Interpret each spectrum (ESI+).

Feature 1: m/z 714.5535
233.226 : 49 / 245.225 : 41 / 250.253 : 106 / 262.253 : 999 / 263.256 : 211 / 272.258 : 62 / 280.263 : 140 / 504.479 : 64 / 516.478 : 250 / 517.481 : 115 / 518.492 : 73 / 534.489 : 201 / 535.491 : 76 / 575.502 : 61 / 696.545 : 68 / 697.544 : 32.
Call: Tentatively the lipid HexCer 34:2;O3 (C40H75NO9, [M+H]+). RT = 9.9 min.
Annotated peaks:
- 233.226 = C17H29+
- 245.225 = C18H29+
- 250.253 = C17H32N+
- 262.253 = C18H32N+
- 272.258 = C16H34NO2+
- 280.263 = C18H34NO+
- 516.478 = C34H62NO2+
- 518.492 = C34H64NO2+
- 534.489 = C34H64NO3+
- 575.502 = C37H67O4+

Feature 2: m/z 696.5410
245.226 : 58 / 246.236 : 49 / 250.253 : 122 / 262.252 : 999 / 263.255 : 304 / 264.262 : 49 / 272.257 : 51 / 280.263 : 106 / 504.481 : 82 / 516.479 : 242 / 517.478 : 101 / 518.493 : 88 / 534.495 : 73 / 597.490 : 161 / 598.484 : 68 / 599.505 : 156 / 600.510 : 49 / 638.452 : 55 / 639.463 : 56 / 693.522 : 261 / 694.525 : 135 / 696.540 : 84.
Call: Tentatively the lipid HexCer 34:3;O2 (C40H73NO8, [M+H]+). RT = 10.0 min.
Annotated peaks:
- 245.226 = C18H29+
- 250.253 = C17H32N+
- 262.252 = C18H32N+
- 272.257 = C16H34NO2+
- 280.263 = C18H34NO+
- 517.478 = C31H65O5+
- 518.493 = C34H64NO2+
- 696.540 = C40H74NO8+ precursor

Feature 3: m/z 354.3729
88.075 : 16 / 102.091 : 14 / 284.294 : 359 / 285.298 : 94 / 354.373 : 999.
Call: Ion C23H48NO+, likely [M+H]+ of C23H47NO; structure open. RT = 10.1 min.
Annotated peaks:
- 88.075 = C4H10NO+
- 284.294 = C18H38NO+ (C5H10 lost)
- 354.373 = C23H48NO+ precursor
Candidates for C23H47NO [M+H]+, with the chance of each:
- amylamine-C18:0, CCCCCCCCCCCCCCCCCC(=O)NCCCCC 0.30
- N-(3-methylbutyl)octadecanamide, CCCCCCCCCCCCCCCCCC(=O)NCCC(C)C 0.14
- CCCCCNC(=O)CCCCCCCCCCCCCCC(C)C (in silico) 0.05
- CCCCCCCCCCCCCCCCCC(=O)NCC(C)CC (in silico) 0.04
- other 0.47

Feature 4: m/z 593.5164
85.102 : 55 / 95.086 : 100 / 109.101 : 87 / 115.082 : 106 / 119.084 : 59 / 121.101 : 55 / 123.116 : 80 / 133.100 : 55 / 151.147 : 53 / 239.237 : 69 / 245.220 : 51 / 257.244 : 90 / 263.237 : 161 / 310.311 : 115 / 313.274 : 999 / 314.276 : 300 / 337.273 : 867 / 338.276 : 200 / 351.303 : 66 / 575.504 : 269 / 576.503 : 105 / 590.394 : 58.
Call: Ion formula probably C37H69O5+. RT = 10.6 min.
Annotated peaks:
- 95.086 = C7H11+
- 109.101 = C8H13+
- 119.084 = C9H11+
- 121.101 = C9H13+
- 123.116 = C9H15+
- 133.100 = C10H13+
- 151.147 = C11H19+
- 239.237 = C16H31O+
- 257.244 = C16H33O2+
- 263.237 = C18H31O+
- 313.274 = C19H37O3+
- 337.273 = C21H37O3+

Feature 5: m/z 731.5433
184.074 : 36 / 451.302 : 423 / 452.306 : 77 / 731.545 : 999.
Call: Ion formula probably C42H76NaO8+. A better scan would help confirm this. RT = 10.8 min.
Candidates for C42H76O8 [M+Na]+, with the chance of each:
- CCCCCC=CCC=CCCCCCCCC(=O)OC1OC(COC(=O)CCCCCCCCCCCCCCCCC)C(O)C(O)C1O (in silico) 0.11
- other 0.89

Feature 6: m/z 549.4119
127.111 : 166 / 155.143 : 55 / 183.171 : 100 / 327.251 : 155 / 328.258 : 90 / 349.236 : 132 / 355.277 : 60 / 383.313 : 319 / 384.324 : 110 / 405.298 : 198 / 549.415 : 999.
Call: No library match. Ranked ion formulas (unconfirmed): C33H57O6+ (score 0.14, explains 87%). RT = 11.2 min

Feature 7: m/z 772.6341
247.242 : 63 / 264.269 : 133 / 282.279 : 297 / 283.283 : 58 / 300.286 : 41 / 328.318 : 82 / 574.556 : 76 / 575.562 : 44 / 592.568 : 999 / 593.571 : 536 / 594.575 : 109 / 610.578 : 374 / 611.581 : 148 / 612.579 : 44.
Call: Composition C44H86NO9+; not identified further. RT = 11.2 min

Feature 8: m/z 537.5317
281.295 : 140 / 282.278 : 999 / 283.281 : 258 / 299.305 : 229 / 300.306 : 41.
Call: [M+H]+ of C34H68N2O2; a weak lead is N-[2-(hexadecanoylamino)ethyl]hexadecanamide, CCCCCCCCCCCCCCCC(=O)NCCNC(=O)CCCCCCCCCCCCCCC or something close to it. RT = 11.9 min.
Annotated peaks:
- 281.295 = C18H37N2+
- 282.278 = C18H36NO+
- 299.305 = C18H39N2O+
Candidates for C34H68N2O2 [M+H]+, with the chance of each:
- N-[2-(hexadecanoylamino)ethyl]hexadecanamide, CCCCCCCCCCCCCCCC(=O)NCCNC(=O)CCCCCCCCCCCCCCC 0.68
- other 0.32

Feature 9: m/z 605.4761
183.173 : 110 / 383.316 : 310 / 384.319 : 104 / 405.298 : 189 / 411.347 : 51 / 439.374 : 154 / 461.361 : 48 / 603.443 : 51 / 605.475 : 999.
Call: Ion C35H66NaO6+, likely [M+Na]+ of C35H66O6; structure open. RT = 12.2 min.
Annotated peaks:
- 183.173 = C12H23O+
- 383.316 = C23H43O4+
- 405.298 = C23H42NaO4+
- 411.347 = C25H47O4+
- 605.475 = C35H66NaO6+ precursor

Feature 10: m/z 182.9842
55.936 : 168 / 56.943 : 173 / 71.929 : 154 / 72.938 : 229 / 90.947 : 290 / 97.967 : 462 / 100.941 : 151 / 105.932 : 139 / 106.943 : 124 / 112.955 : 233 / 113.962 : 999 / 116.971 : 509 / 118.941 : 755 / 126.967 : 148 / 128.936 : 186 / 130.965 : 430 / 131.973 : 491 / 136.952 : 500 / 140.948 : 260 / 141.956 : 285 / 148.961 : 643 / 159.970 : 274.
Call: Likely inorganic or metal-containing ion. RT = 13.4 min

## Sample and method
Source given for the study: food metagenome
Acquired on: maXis
Preparation in this study: Ethanol extraction of food; C18 reversed-phase UHPLC, Bruker maXis Impact QTOF, positive polarity LC-MS/MS.
Run details: method: C18 RP-UHPLC, positive mode, maXis Impact; extract: ethanol; material: Kit_Kat
Project: GFOP - Food - Plate23 candy complex
Keywords: Global FoodOmics, GFOP, food, candy, complex foods, metabolome
